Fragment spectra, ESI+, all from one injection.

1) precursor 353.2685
55.0546 / 11% C4H7+; 67.0545 / 43% C5H7+; 69.0699 / 7% C5H9+; 79.0544 / 25% C6H7+; 81.0700 / 47% C6H9+; 91.0541 / 10% C7H7+; 93.0700 / 29% C7H9+; 95.0856 / 29% C7H11+; 107.0857 / 15% C8H11+; 109.1013 / 15% C8H13+; 119.0859 / 6% C9H11+; 121.1012 / 12% C9H13+; 123.1167 / 6% C9H15+; 131.0856 / 8% C10H11+; 135.1169 / 7% C10H15+; 159.1168 / 7% C12H15+ (C9H22O4 lost); 163.1480 / 9% C12H19+ (C9H18O4 lost); 173.1324 / 8% C13H17+ (C8H20O4 lost); 243.2107 / 31% C18H27+ (C3H10O4 lost); 261.2214 / 100% C18H29O+ (C3H8O3 lost); 335.2588 / 18% C21H35O3+ (H2O lost); 353.2686 / 90% C21H37O4+ (precursor).
Call: A weak lead: MG 18:3, C21H36O4, [M+H]+. (p = 0.57). Elutes at 18.0 min.

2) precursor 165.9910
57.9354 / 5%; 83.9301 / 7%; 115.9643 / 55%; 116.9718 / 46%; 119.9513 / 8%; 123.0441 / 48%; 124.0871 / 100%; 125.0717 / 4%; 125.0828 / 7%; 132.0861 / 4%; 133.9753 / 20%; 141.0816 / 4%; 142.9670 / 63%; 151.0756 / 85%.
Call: Likely inorganic or metal-containing ion. A better scan would help confirm this. (p = 0.78). Elutes at 18.1 min.

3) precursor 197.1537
57.0703 / 35% C4H9+ (C8H12O2 lost); 59.0497 / 10% C3H7O+ (C9H14O lost); 67.0544 / 7% C5H7+ (C7H14O2 lost); 69.0702 / 5% C5H9+ (C7H12O2 lost); 81.0700 / 10% C6H9+ (C6H12O2 lost); 83.0858 / 29% C6H11+ (C6H10O2 lost); 95.0858 / 26% C7H11+ (C5H10O2 lost); 105.0337 / 83%; 109.1013 / 67% C8H13+ (C4H8O2 lost); 115.0678 / 5%; 119.0493 / 29%; 137.0967 / 15% C9H13O+ (C3H8O lost); 137.1327 / 10% C10H17+ (C2H4O2 lost); 151.1483 / 44% C11H19+ (CH2O2 lost); 179.1431 / 38% C12H19O+ (H2O lost); 197.1537 / 100% C12H21O2+ (precursor).
Call: The ion is C12H21O2+. (p = 1.00). Elutes at 18.4 min.

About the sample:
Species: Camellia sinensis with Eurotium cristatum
Sample: setting: 27 C fermentation temperature; medium: 15% initial moisture; time: day 4
Study: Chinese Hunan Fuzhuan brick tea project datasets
Tags: dark tea, solid fermentation, Fuzhuan brick tea
